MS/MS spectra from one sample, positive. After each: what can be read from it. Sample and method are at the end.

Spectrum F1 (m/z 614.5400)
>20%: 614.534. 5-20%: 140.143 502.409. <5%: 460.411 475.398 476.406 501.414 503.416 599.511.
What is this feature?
Likely inorganic or metal-containing ion. A better scan would help confirm this. Confidence 0.73. RT = 1336 s

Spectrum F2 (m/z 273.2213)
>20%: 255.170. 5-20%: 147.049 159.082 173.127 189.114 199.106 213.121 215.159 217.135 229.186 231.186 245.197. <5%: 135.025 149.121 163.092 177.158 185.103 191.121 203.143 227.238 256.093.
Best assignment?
Ion formula C19H29O+; adduct and structure open. A better scan would help confirm this. Some main peaks are unassigned, so the spectrum may be mixed. RT = 1354 s

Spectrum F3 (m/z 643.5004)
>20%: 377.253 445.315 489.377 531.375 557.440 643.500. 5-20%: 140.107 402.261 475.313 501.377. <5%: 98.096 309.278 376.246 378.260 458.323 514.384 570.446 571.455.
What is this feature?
Candidate ion formulas, none certain: C39H67N2O5+ (97% of fragment height). RT = 1383 s

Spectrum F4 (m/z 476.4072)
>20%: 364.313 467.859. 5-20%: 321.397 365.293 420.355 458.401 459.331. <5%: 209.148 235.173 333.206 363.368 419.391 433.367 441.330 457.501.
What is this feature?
Candidate ion formulas, none certain: C30H54NO3+ (40% of fragment height). RT = 1398 s

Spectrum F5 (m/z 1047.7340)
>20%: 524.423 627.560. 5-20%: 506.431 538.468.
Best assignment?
Ion formula C52H109N2O14P2+; adduct and structure open. A better scan would help confirm this. Some main peaks are unassigned, so the spectrum may be mixed. RT = 1533 s

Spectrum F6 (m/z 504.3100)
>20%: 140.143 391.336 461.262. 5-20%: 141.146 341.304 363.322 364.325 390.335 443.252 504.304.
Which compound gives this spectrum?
Likely the lipid LPE 18:0 (C23H48NO7P, [M+Na]+). Confidence 0.86. RT = 1554 s.
Fragment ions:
  504.304: precursor
  461.262: C21H43NaO7P+ loss of C2H5N
  443.252: C21H41NaO6P+ loss of C2H7NO
  363.322: C22H44NaO2+
  341.304: C21H41O3+
  140.143: C9H18N+

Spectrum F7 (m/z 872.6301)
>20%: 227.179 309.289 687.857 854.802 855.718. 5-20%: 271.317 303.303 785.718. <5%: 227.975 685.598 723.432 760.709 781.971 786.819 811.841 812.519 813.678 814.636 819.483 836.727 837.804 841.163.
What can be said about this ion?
Ion formula C44H90NO15+; adduct and structure open. A better scan would help confirm this. Some main peaks are unassigned, so the spectrum may be mixed. RT = 1558 s

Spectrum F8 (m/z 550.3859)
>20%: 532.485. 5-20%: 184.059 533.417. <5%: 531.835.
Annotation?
Best ion formula, uncertain: C28H57NO7P+. Some main peaks are unassigned, so the spectrum may be mixed. RT = 1563 s

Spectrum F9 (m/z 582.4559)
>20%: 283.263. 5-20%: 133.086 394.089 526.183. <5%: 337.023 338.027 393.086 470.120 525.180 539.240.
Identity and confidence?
Candidate ion formulas, none certain: C30H64NO9+ (39% of fragment height). RT = 1564 s

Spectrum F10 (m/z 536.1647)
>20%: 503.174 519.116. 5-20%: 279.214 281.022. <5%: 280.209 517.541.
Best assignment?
Likely siloxane background ion. A better scan would help confirm this. Confidence 0.93. RT = 1581 s

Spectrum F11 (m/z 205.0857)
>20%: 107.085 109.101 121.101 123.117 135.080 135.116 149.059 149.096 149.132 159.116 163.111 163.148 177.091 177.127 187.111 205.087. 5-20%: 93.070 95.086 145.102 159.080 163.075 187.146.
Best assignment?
Ion formula C12H13O3+; adduct and structure open. RT = 1587 s

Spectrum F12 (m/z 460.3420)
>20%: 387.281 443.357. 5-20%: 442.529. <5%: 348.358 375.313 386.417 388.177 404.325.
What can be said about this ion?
Best ion formula, uncertain: C28H46NO4+. A better scan would help confirm this. Some main peaks are unassigned, so the spectrum may be mixed. RT = 1602 s

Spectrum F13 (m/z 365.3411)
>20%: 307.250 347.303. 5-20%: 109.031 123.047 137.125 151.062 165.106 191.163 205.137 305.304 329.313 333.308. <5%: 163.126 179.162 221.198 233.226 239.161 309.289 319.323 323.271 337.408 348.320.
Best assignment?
Ion formula C24H45O2+; adduct and structure open. A better scan would help confirm this. Some main peaks are unassigned, so the spectrum may be mixed. RT = 1687 s

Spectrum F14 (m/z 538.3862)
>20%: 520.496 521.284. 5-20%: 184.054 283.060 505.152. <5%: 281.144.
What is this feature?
Best ion formula, uncertain: C27H57NO7P+. Some main peaks are unassigned, so the spectrum may be mixed. RT = 1694 s

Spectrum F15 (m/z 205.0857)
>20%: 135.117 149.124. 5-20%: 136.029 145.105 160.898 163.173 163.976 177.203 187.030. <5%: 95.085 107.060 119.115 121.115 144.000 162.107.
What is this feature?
Ion formula C12H13O3+; adduct and structure open. A better scan would help confirm this. Some main peaks are unassigned, so the spectrum may be mixed. RT = 1712 s

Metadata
Species: Homo sapiens
MS platform: LTQ Orbitrap Velos
Preparation in this study: MPLEx chloroform/methanol extraction of cells, lipid (organic) phase dried; LC-MS/MS lipidomics in positive mode on a C18 HSS T3 column, LTQ Orbitrap Velos.
Sample metadata: material: primary lung fibroblasts; time: 24 h; treatment: icMERS-CoV infection; method: lipidomics LC-MS/MS, HSST3 column, positive mode
Project: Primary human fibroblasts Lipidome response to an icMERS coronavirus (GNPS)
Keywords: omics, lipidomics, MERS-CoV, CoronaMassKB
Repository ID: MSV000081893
